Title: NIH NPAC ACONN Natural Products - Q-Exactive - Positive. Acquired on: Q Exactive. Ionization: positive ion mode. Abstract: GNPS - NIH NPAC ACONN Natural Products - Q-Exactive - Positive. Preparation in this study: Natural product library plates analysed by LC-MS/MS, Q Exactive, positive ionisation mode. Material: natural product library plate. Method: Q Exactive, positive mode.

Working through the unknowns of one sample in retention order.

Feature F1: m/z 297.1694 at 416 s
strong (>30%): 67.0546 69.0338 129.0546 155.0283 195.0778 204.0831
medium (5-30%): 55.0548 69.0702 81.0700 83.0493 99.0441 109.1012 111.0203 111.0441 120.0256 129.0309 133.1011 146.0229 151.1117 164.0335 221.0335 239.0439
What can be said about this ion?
Ion formula probably C16H25O5+. Another ion of the same compound would help confirm this. Some main peaks are unassigned, so the spectrum may be mixed.

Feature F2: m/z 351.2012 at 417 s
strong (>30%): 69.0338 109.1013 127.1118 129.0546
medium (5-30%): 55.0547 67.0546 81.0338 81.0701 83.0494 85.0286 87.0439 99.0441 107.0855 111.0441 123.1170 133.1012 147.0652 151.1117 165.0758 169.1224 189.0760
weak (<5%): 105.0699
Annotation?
Ion C16H31O8+, likely [M+H]+ of C16H30O8; structure open. (p = 0.78).
Peaks: 55.0547 C4H7+ | 67.0546 C5H7+ | 69.0338 C4H5O+ | 81.0338 C5H5O+ | 81.0701 C6H9+ | 83.0494 C5H7O+ | 85.0286 C4H5O2+ | 87.0439 C4H7O2+ | 99.0441 C5H7O2+ | 105.0699 C8H9+ | 107.0855 C8H11+ | 109.1013 C8H13+ | 111.0441 C6H7O2+ | 123.1170 C9H15+ | 127.1118 C8H15O+ | 129.0546 C6H9O3+ | 133.1012 C10H13+ | 147.0652 C6H11O4+ | 151.1117 C10H15O+ | 165.0758 C6H13O5+ | 169.1224 C10H17O2+ | 189.0760 C8H13O5+

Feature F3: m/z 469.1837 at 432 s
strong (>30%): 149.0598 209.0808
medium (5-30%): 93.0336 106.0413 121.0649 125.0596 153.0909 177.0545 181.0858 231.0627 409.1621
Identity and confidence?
Ion C24H30NaO8+, likely [M+Na]+ of C24H30O8; structure open. Class: Benzene and substituted derivatives. (p = 0.86).
Peaks: 93.0336 C6H5O+ | 121.0649 C8H9O+ | 125.0596 C7H9O2+ | 149.0598 C9H9O2+ | 153.0909 C9H13O2+ | 177.0545 C10H9O3+ | 181.0858 C10H13O3+ | 209.0808 C11H13O4+ | 231.0627 C11H12NaO4+ | 409.1621 C22H26NaO6+ loss of C2H4O2
Ranked candidates for C24H30O8 [M+Na]+: COc1ccc(C(OC(C)=O)C(C)Oc2c(OC)cc(C=CCO)cc2OC)cc1OC (13%) | C=CCc1cc(OC)c(OC(C)C(OC(C)=O)c2ccc(OC)c(OC)c2)c(OC)c1O (in silico) (3%) | other (84%)

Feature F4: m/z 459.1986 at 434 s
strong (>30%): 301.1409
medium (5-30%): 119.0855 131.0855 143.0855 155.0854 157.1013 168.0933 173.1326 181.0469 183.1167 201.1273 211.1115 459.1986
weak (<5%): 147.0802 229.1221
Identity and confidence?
Tentatively C=CC1(C)CC(OC(=O)C(C)=CCOC(C)=O)C(C(=C)C(=O)OC)C(O)C1C(=C)CO (C23H32O8, [M+Na]+). Class: Prenol lipids. (p = 0.54).
Peaks: 119.0855 C9H11+ | 131.0855 C10H11+ | 143.0855 C11H11+ | 147.0802 C10H11O+ | 155.0854 C12H11+ | 157.1013 C12H13+ | 173.1326 C13H17+ | 181.0469 C7H10NaO4+ | 183.1167 C14H15+ | 201.1273 C14H17O+ | 211.1115 C15H15O+ | 229.1221 C15H17O2+ | 301.1409 C16H22NaO4+ | 459.1986 precursor
Ranked candidates for C23H32O8 [M+Na]+: C=CC1(C)CC(OC(=O)C(C)=CCOC(C)=O)C(C(=C)C(=O)OC)C(O)C1C(=C)CO (54%) | C=CC1(C)CC(OC(=O)C(=CC)COC(C)=O)C(C(=C)C(=O)OC)C(O)C1C(=C)CO (in silico) (9%) | other (37%)

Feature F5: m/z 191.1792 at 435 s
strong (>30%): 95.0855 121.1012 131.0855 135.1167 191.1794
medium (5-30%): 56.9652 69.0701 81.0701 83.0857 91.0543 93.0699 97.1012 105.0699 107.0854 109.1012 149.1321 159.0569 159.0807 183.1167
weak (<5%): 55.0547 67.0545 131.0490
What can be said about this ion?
The ion is C14H23+. (p = 1.00).
Peaks: 55.0547 C4H7+ | 67.0545 C5H7+ | 69.0701 C5H9+ | 81.0701 C6H9+ | 83.0857 C6H11+ | 91.0543 C7H7+ | 93.0699 C7H9+ loss of C7H14 | 95.0855 C7H11+ loss of C7H12 | 97.1012 C7H13+ loss of C7H10 | 105.0699 C8H9+ loss of C6H14 | 107.0854 C8H11+ loss of C6H12 | 109.1012 C8H13+ loss of C6H10 | 121.1012 C9H13+ loss of C5H10 | 135.1167 C10H15+ loss of C4H8 | 149.1321 C11H17+ loss of C3H6 | 191.1794 precursor

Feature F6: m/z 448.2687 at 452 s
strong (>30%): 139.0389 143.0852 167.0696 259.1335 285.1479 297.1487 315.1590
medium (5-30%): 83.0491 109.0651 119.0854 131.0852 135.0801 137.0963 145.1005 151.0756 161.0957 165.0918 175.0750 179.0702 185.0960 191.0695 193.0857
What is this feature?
By mass alone: 161.0957 C11H13O+, 151.0756 C9H11O2+, 143.0852 C11H11+, 139.0389 C7H7O3+, 137.0963 C9H13O+, 135.0801 C9H11O+, 131.0852 C10H11+, 119.0854 C9H11+, 109.0651 C7H9O+, 83.0491 C5H7O+. Formula: undetermined. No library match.

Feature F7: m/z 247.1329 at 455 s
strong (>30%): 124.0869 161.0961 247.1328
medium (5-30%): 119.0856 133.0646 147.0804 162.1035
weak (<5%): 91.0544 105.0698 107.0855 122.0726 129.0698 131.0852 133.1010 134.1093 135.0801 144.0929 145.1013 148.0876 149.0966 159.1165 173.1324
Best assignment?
Ion C15H19O3+, likely [M+H]+ of C15H18O3; structure open. (p = 0.83).
Peaks: 91.0544 C7H7+ | 105.0698 C8H9+ | 107.0855 C8H11+ | 119.0856 C9H11+ | 129.0698 C10H9+ | 131.0852 C10H11+ | 133.0646 C9H9O+ | 133.1010 C10H13+ | 135.0801 C9H11O+ | 145.1013 C11H13+ | 147.0804 C10H11O+ | 149.0966 C10H13O+ loss of C5H6O2 | 159.1165 C12H15+ loss of C3H4O3 | 161.0961 C11H13O+ loss of C4H6O2 | 162.1035 C11H14O+• | 173.1324 C13H17+ loss of C2H2O3 | 247.1328 precursor
Ranked candidates for C15H18O3 [M+H]+: Leucodin, CC1=CC(=O)C2=C(C)CCC3C(C)C(=O)OC3C12 (6%) | C=C1C(=O)OC2CC(C)C3CC(=O)C(C)=C3CC12 (4%) | other (90%)

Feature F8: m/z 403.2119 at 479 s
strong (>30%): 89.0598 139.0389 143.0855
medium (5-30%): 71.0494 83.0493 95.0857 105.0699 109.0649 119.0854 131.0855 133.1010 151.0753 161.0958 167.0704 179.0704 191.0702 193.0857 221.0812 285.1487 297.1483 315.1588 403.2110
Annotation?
Likely Citreoviridin, COc1cc(=O)oc(C=CC=CC=CC(C)=CC2(C)OC(C)C(C)(O)C2O)c1C or a close isomer (C23H30O6, [M+H]+). (p = 0.85).
Peaks: 71.0494 C4H7O+ | 83.0493 C5H7O+ | 95.0857 C7H11+ | 105.0699 C8H9+ | 109.0649 C7H9O+ | 119.0854 C9H11+ | 131.0855 C10H11+ | 133.1010 C10H13+ | 139.0389 C7H7O3+ | 143.0855 C11H11+ | 151.0753 C9H11O2+ | 161.0958 C11H13O+ | 167.0704 C9H11O3+ | 179.0704 C10H11O3+ | 191.0702 C11H11O3+ | 193.0857 C11H13O3+ | 221.0812 C12H13O4+ | 285.1487 C18H21O3+ | 297.1483 C19H21O3+ | 315.1588 C19H23O4+ loss of C4H8O2 | 403.2110 precursor
Ranked candidates for C23H30O6 [M+H]+: Citreoviridin, COc1cc(=O)oc(C=CC=CC=CC(C)=CC2(C)OC(C)C(C)(O)C2O)c1C (49%) | Citreoviridin 1b, COc1cc(C=CC=CC=CC(C)=CC2(C)OC(C)C(C)(O)C2O)oc(=O)c1C (24%) | other (27%)

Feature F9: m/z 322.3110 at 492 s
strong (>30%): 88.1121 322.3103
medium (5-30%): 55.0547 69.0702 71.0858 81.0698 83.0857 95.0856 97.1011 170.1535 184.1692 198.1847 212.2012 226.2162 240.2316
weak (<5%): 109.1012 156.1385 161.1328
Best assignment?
Ion C21H40NO+, likely [M+H]+ of C21H39NO; structure open. (p = 0.88).
Peaks: 55.0547 C4H7+ | 69.0702 C5H9+ | 71.0858 C5H11+ | 81.0698 C6H9+ | 83.0857 C6H11+ | 88.1121 C5H14N+ | 95.0856 C7H11+ | 97.1011 C7H13+ | 109.1012 C8H13+ | 156.1385 C9H18NO+ | 161.1328 C12H17+ | 170.1535 C10H20NO+ | 184.1692 C11H22NO+ | 198.1847 C12H24NO+ | 212.2012 C13H26NO+ | 226.2162 C14H28NO+ loss of C7H12 | 240.2316 C15H30NO+ loss of C6H10 | 322.3103 precursor
Ranked candidates for C21H39NO [M+H]+: CCCCCC=CCC=CCCCCCC(=O)NCCCCC (in silico) (11%) | other (89%)

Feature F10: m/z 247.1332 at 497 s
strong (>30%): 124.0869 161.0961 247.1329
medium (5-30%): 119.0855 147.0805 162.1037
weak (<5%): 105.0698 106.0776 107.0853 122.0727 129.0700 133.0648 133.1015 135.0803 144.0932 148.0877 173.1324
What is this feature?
Ion C15H19O3+, likely [M+H]+ of C15H18O3; structure open. (p = 0.82).
Peaks: 105.0698 C8H9+ | 107.0853 C8H11+ | 119.0855 C9H11+ | 129.0700 C10H9+ | 133.0648 C9H9O+ | 133.1015 C10H13+ | 135.0803 C9H11O+ | 147.0805 C10H11O+ | 161.0961 C11H13O+ loss of C4H6O2 | 162.1037 C11H14O+• | 173.1324 C13H17+ loss of C2H2O3 | 247.1329 precursor
Ranked candidates for C15H18O3 [M+H]+: Leucodin, CC1=CC(=O)C2=C(C)CCC3C(C)C(=O)OC3C12 (6%) | C=C1C(=O)OC2CC(C)C3CC(=O)C(C)=C3CC12 (4%) | other (90%)

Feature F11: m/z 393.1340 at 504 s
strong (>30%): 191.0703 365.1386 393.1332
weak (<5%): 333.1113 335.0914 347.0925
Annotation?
Ion C23H21O6+, likely [M+H-H2O]+ of C23H22O7; structure open. Class: Isoflavonoids. (p = 0.93).
Peaks: 191.0703 C11H11O3+ | 333.1113 C21H17O4+ loss of C2H4O2 | 335.0914 C20H15O5+ loss of C3H6O | 347.0925 C21H15O5+ loss of C2H6O | 365.1386 C22H21O5+ loss of CO | 393.1332 precursor
Ranked candidates for C23H22O7 [M+H-H2O]+: Sarcolobine, COc1cc2c(cc1OC)C1(O)C(=O)c3ccc4c(c3OC1CO2)C1C(O4)C1(C)C (15%) | [IIN-based: Match], C=C(C)C1Cc2c(ccc3c2OC2COc4cc(OC)c(OC)cc4C2(O)C3=O)O1 (11%) | other (74%)

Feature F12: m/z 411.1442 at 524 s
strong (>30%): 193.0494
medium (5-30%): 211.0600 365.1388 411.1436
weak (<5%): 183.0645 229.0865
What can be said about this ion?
Tentatively Tephrosin, COc1cc2c(cc1OC)C1(O)C(=O)c3ccc4c(c3OC1CO2)C=CC(C)(C)O4 (C23H22O7, [M+H]+). Class: Isoflavonoids. (p = 0.55).
Peaks: 183.0645 C9H11O4+ | 193.0494 C10H9O4+ | 211.0600 C10H11O5+ | 229.0865 C14H13O3+ | 365.1388 C22H21O5+ loss of CH2O2 | 411.1436 precursor
Ranked candidates for C23H22O7 [M+H]+: Tephrosin, COc1cc2c(cc1OC)C1(O)C(=O)c3ccc4c(c3OC1CO2)C=CC(C)(C)O4 (55%) | [IIN-based: Match], C=C(C)C1Cc2c(ccc3c2OC2COc4cc(OC)c(OC)cc4C2(O)C3=O)O1 (19%) | COc1cc2c(cc1OC)C1(O)C(=O)c3ccc4c(c3OC1CO2)C(C)(C)C=CO4 (10%) | Sarcolobine, COc1cc2c(cc1OC)C1(O)C(=O)c3ccc4c(c3OC1CO2)C1C(O4)C1(C)C (9%) | other (7%)

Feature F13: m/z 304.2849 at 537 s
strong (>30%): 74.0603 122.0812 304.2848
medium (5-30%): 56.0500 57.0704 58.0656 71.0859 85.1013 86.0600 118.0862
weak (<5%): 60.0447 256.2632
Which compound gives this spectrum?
Tentatively N,N-bis(2-hydroxyethyl)tridecan-1-amine oxide, CCCCCCCCCCCCC[N+]([O-])(CCO)CCO or a related isomer (C17H37NO3, [M+H]+). (p = 0.51).
Peaks: 56.0500 C3H6N+ | 57.0704 C4H9+ | 58.0656 C3H8N+ | 60.0447 C2H6NO+ | 71.0859 C5H11+ | 74.0603 C3H8NO+ | 85.1013 C6H13+ | 86.0600 C4H8NO+ | 118.0862 C5H12NO2+ | 122.0812 C4H12NO3+ | 256.2632 C16H34NO+ loss of CH4O2 | 304.2848 precursor
Ranked candidates for C17H37NO3 [M+H]+: N,N-bis(2-hydroxyethyl)tridecan-1-amine oxide, CCCCCCCCCCCCC[N+]([O-])(CCO)CCO (51%) | CCCCCCCCCCCC(C)[N+]([O-])(CCO)CCO (in silico) (3%) | other (46%)

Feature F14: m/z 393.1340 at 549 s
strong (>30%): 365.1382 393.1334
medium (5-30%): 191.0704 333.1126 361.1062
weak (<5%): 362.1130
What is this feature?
Ion C23H21O6+, likely [M+H-H2O]+ of C23H22O7; structure open. Class: Isoflavonoids. (p = 0.96).
Peaks: 191.0704 C11H11O3+ | 333.1126 C21H17O4+ loss of C2H4O2 | 361.1062 C22H17O5+ loss of CH4O | 365.1382 C22H21O5+ loss of CO | 393.1334 precursor
Ranked candidates for C23H22O7 [M+H-H2O]+: Sarcolobine, COc1cc2c(cc1OC)C1(O)C(=O)c3ccc4c(c3OC1CO2)C1C(O4)C1(C)C (15%) | [IIN-based: Match], C=C(C)C1Cc2c(ccc3c2OC2COc4cc(OC)c(OC)cc4C2(O)C3=O)O1 (11%) | other (74%)

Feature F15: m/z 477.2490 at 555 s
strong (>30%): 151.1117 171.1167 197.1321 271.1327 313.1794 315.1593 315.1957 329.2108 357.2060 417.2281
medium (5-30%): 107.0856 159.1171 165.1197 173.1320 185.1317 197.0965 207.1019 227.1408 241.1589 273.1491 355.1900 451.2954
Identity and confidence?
Ion formula probably C26H37O8+. (p = 0.53).
Peaks: 107.0856 C8H11+ | 151.1117 C10H15O+ | 159.1171 C12H15+ | 171.1167 C13H15+ | 173.1320 C13H17+ | 185.1317 C14H17+ | 197.0965 C14H13O+ | 197.1321 C15H17+ | 207.1019 C12H15O3+ | 241.1589 C17H21O+ | 271.1327 C17H19O3+ | 273.1491 C17H21O3+ | 313.1794 C20H25O3+ | 315.1593 C19H23O4+ | 315.1957 C20H27O3+ | 329.2108 C21H29O3+ | 355.1900 C22H27O4+ | 357.2060 C22H29O4+ | 417.2281 C24H33O6+ loss of C2H4O2

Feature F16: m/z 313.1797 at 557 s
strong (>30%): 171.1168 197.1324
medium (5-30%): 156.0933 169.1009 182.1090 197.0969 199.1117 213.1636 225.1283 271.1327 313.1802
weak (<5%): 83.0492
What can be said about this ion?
Ion C20H25O3+, likely [M+H]+ of C20H24O3; structure open. (p = 0.78).
Peaks: 83.0492 C5H7O+ | 156.0933 C12H12+• | 169.1009 C13H13+ | 171.1168 C13H15+ | 197.0969 C14H13O+ | 197.1324 C15H17+ | 199.1117 C14H15O+ | 213.1636 C16H21+ | 225.1283 C16H17O+ loss of C4H8O2 | 271.1327 C17H19O3+ loss of C3H6 | 313.1802 precursor
Ranked candidates for C20H24O3 [M+H]+: CCc1cc(C)cc(CC)c1C1=C(O)C2C3CCC(O3)C2C1=O (6%) | CC(C)c1ccc2c(c1)C(=O)CC1C23CCC(OC3=O)C1(C)C (5%) | other (89%)

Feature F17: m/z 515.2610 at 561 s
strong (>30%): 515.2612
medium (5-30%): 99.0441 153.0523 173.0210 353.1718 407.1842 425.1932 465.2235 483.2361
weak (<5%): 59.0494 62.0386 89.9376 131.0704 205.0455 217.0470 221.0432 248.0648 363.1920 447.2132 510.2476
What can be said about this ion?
By mass alone: 131.0704 C6H11O3+, 99.0441 C5H7O2+, 59.0494 C3H7O+. Formula candidates: C27H40NaO8+, score 0.21. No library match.

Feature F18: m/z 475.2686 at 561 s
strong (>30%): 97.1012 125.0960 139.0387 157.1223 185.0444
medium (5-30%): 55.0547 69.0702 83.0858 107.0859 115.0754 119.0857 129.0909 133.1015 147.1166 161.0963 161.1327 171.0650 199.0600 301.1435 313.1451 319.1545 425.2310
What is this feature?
Formula candidates: C27H39O7+, score 0.75. Under C27H39O7+: fragments: 425.2310 C26H33O5+, 319.1545 C18H23O5+, 301.1435 C18H21O4+, 199.0600 C9H11O5+, 185.0444 C8H9O5+, 171.0650 C8H11O4+, 161.1327 C12H17+, 161.0963 C11H13O+, 157.1223 C9H17O2+, 147.1166 C11H15+, 139.0387 C7H7O3+, 133.1015 C10H13+, 129.0909 C7H13O2+, 125.0960 C8H13O+, 119.0857 C9H11+, 115.0754 C6H11O2+, 107.0859 C8H11+, 97.1012 C7H13+, 83.0858 C6H11+, 69.0702 C5H9+, 55.0547 C4H7+. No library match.

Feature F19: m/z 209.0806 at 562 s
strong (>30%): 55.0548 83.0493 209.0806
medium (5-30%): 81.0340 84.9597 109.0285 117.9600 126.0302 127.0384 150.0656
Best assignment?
Ion C11H13O4+, likely [M+H]+ of C11H12O4; structure open. (p = 0.83).
Peaks: 55.0548 C4H7+ | 81.0340 C5H5O+ | 83.0493 C5H7O+ | 109.0285 C6H5O2+ | 127.0384 C6H7O3+ loss of C5H6O | 209.0806 precursor

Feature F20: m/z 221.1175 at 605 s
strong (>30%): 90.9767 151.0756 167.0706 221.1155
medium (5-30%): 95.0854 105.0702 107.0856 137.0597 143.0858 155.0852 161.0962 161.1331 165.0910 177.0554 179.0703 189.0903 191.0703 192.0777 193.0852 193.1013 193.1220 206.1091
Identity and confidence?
Precursor loses CO to 193.1220, C2H4 to 193.0852, C3H6 to 179.0703, C2H4O2 to 161.0962. By mass alone: 167.0706 C9H11O3+, 155.0852 C12H11+, 151.0756 C9H11O2+, 143.0858 C11H11+, 107.0856 C8H11+, 105.0702 C8H9+, 95.0854 C7H11+. Formula: undetermined. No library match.

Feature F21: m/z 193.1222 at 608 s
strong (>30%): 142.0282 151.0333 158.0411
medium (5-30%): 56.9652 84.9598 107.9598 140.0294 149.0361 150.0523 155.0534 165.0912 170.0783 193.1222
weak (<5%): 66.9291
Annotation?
Ion formula probably C12H17O2+. May be an in-source fragment. Some main peaks are unassigned, so the spectrum may be mixed.

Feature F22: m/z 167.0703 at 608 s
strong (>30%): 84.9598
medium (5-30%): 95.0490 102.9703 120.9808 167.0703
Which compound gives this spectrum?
Ion formula probably C9H11O3+. May be an in-source fragment. Some main peaks are unassigned, so the spectrum may be mixed.
